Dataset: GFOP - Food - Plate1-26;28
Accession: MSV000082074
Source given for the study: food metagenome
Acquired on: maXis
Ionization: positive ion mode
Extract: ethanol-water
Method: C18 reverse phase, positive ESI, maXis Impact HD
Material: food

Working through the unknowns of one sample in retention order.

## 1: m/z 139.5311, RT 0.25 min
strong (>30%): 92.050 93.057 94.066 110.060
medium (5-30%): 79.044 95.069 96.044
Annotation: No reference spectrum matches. Formula: undetermined.

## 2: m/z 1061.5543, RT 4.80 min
strong (>30%): 147.065 [C6H11O4+] 253.195 [C19H25+] 271.206 [C19H27O+] 413.305 [C27H41O3+] 431.317 [C27H43O4+]
medium (5-30%): 85.029 [C4H5O2+] 129.053 129.090 145.050 [C6H9O4+] 272.210 273.097 [C12H17O7+] 309.118 [C12H21O9+] 411.320 414.308 429.338 [C28H45O3+] 432.320 755.421 [C39H63O14+] 883.477 [C38H75O22+] 899.503 [C46H75O17+] 900.501 901.492 [C49H73O15+] 1061.554 [precursor]
Annotation: Likely formula C52H84O22 ([M+H]+, ion C52H85O22+). Confidence 0.75.

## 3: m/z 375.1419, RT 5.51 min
strong (>30%): 227.125 [C10H20NaO4+] 375.141 [precursor]
medium (5-30%): 228.130
weak (<5%): 169.082 172.053 185.073 246.050 317.098
Annotation: Ion formula probably C18H24NaO7+. Confidence 0.50.

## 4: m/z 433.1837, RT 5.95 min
strong (>30%): 285.167 [C13H26NaO5+] 433.184 [precursor]
medium (5-30%): 227.127 286.171
weak (<5%): 267.150 376.160
Annotation: Ion formula probably C21H30NaO8+. Confidence 0.73.

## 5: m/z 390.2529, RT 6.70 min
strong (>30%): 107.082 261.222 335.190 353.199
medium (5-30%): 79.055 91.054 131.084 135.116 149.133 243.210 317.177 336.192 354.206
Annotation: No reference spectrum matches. Formula: undetermined. Small ions: 149.133 C11H17+, 91.054 C7H7+, 79.055 C6H7+. Possible markers: 91.054 (benzyl or tropylium).

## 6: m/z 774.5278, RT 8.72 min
strong (>30%): 306.280 [C20H36NO+]
medium (5-30%): 198.150 [C11H20NO2+] 307.284 337.275 [C21H37O3+] 338.271 [C20H36NO3+] 340.284 [C20H38NO3+] 615.500 [C39H67O5+]
weak (<5%): 238.181 [C14H24NO2+] 308.287 320.259 [C20H34NO2+] 322.275 613.482 616.503
Annotation: Tentatively the lipid PS 35:2 (C41H76NO10P, [M+H]+). Confidence 0.53.

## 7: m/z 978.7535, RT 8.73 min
strong (>30%): 282.280 [C18H36NO+] 306.280 [C20H36NO+] 575.506 [C37H67O4+]
medium (5-30%): 261.223 [C18H29O+] 263.241 279.232 [C18H31O2+] 283.283 304.266 307.283 308.291 337.274 [C21H37O3+] 338.279 353.271 [C21H37O4+] 576.509 599.502 [C39H67O4+] 600.506 633.510 [C39H69O6+]
weak (<5%): 354.274 371.278 [C21H39O5+] 573.490 [C37H65O4+] 577.521 [C37H69O4+] 615.500 [C39H67O5+]
Annotation: Likely formula C57H104NO9P ([M+H]+, ion C57H105NO9P+). Class: Glycerophospholipids. Confidence 0.94.
Possible structures for C57H104NO9P [M+H]+ (probability): CCCCCC=CCC=CCCCCCCCC(=O)NCCOP(=O)(O)OCC(COC(=O)CCCCCCCCCCCCCCC)OC(=O)CCCCCCCC=CCC=CCCCCC (0.30) | CCCCCC=CCC=CCCCCCCCC(=O)NCCOP(=O)(O)OCC(COC(=O)CCCCCCCC=CCC=CCCCCC)OC(=O)CCCCCCCCCCCCCCC (0.25) | other (0.45)

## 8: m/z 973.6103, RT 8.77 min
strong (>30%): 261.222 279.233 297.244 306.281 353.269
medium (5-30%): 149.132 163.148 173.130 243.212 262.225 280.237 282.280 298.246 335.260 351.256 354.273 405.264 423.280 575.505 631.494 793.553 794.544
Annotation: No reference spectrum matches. Formula: undetermined. Small ions: 163.148 C12H19+, 149.132 C11H17+.

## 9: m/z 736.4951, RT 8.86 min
strong (>30%): 304.264 [C20H34NO+] 306.279 [C20H36NO+]
medium (5-30%): 302.249 [C20H32NO+] 305.268 307.282 337.277
weak (<5%): 308.287 333.243 335.258 [C21H35O3+] 338.277 595.478
Annotation: Ion formula probably C41H71NO8P+. Class: Glycerophospholipids. Confidence 0.65.
Possible structures for C41H70NO8P [M+H]+ (probability): LNAPE 36:6|LNAPE 18:3/N-18:3, CCC=CCC=CCC=CCCCCCCCC(=O)NCCOP(=O)(O)OCC(O)COC(=O)CCCCCCCC=CCC=CCC=CCC (0.30) | other (0.70)

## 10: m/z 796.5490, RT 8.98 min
strong (>30%): 184.074 [C5H15NO4P+]
medium (5-30%): 185.078 335.259 [C21H35O3+] 337.275 [C21H37O3+] 597.494 615.499 [C39H67O5+] 778.540 [C44H77NO8P+ (loss of H2O)] 779.542
weak (<5%): 243.208 261.224 263.234 336.262 338.278 339.292 616.512 780.549
Annotation: Probably PC 36:5;O, C44H78NO9P, as [M+H]+. Confidence 0.81.

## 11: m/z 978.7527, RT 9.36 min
strong (>30%): 282.280 [C18H36NO+] 306.280 [C20H36NO+] 575.506 [C37H67O4+]
medium (5-30%): 283.284 307.284 576.509 577.516 599.503 [C39H67O4+] 600.510 [C35H71NO4P+]
weak (<5%): 263.239 304.265 [C20H34NO+] 308.292 339.290 [C21H39O3+] 601.519
Annotation: Likely formula C57H104NO9P ([M+H]+, ion C57H105NO9P+). Class: Glycerophospholipids. Confidence 0.97.
Possible structures for C57H104NO9P [M+H]+ (probability): CCCCCC=CCC=CCCCCCCCC(=O)NCCOP(=O)(O)OCC(COC(=O)CCCCCCCCCCCCCCC)OC(=O)CCCCCCCC=CCC=CCCCCC (0.30) | CCCCCC=CCC=CCCCCCCCC(=O)NCCOP(=O)(O)OCC(COC(=O)CCCCCCCC=CCC=CCCCCC)OC(=O)CCCCCCCCCCCCCCC (0.25) | other (0.45)

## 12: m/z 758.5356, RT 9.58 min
strong (>30%): 184.074 [C5H15NO4P+] 306.281 [C20H36NO+] 307.284 599.505 [C39H67O4+] 600.510 [C35H71NO4P+]
medium (5-30%): 95.087 [C7H11+] 135.117 [C10H15+] 261.223 [C18H29O+] 265.252 [C18H33O+] 304.264 [C20H34NO+] 308.291 317.251 320.259 [C20H34NO2+] 321.260 [C24H33+] 335.260 [C21H35O3+] 337.273 [C21H37O3+] 339.295 597.493 [C39H65O4+] 598.489 601.510 615.498 [C39H67O5+] 755.474
Annotation: Ion formula probably C41H77NO9P+. Confidence 0.80.

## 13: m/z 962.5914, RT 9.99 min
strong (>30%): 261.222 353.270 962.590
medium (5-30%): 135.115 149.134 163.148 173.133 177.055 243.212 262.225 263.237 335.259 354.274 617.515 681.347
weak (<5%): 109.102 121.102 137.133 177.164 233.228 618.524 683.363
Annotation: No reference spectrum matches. Formula: undetermined. Small ions: 173.133 C13H17+, 163.148 C12H19+, 149.134 C11H17+.

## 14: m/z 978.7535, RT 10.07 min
strong (>30%): 282.280 [C18H36NO+] 306.280 [C20H36NO+] 575.506 [C37H67O4+]
medium (5-30%): 283.284 307.284 576.507 577.513 599.507 [C39H67O4+] 600.511
weak (<5%): 263.238 304.266 308.291
Annotation: Likely formula C57H104NO9P ([M+H]+, ion C57H105NO9P+). Class: Glycerophospholipids. Confidence 0.98.
Possible structures for C57H104NO9P [M+H]+ (probability): CCCCCC=CCC=CCCCCCCCC(=O)NCCOP(=O)(O)OCC(COC(=O)CCCCCCCCCCCCCCC)OC(=O)CCCCCCCC=CCC=CCCCCC (0.30) | CCCCCC=CCC=CCCCCCCCC(=O)NCCOP(=O)(O)OCC(COC(=O)CCCCCCCC=CCC=CCCCCC)OC(=O)CCCCCCCCCCCCCCC (0.25) | other (0.45)

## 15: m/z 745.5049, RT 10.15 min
strong (>30%): 313.274 [C19H37O3+] 335.260 [C21H35O3+]
medium (5-30%): 243.212 [C18H27+] 261.222 [C18H29O+] 304.265 305.269 [C17H37O4+] 314.279 317.250 [C21H33O2+] 336.263 709.483 [C40H70O8P+ (loss of 2 H2O)]
weak (<5%): 95.086 123.117 135.118 147.116 155.010 306.271 309.300 315.279 573.495 601.519 710.479
Annotation: Likely formula C40H73O10P ([M+H]+, ion C40H74O10P+). Class: Glycerophospholipids. Confidence 0.85.

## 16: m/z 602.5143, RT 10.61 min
strong (>30%): 306.280 [C20H36NO+]
medium (5-30%): 307.283 324.291 [C20H38NO2+]
weak (<5%): 308.286 322.274 325.293
Annotation: Probably Cer 36:2;O3, C36H69NO4, as [M+Na]+. Another ion of the same compound would help confirm this. Confidence 0.86.
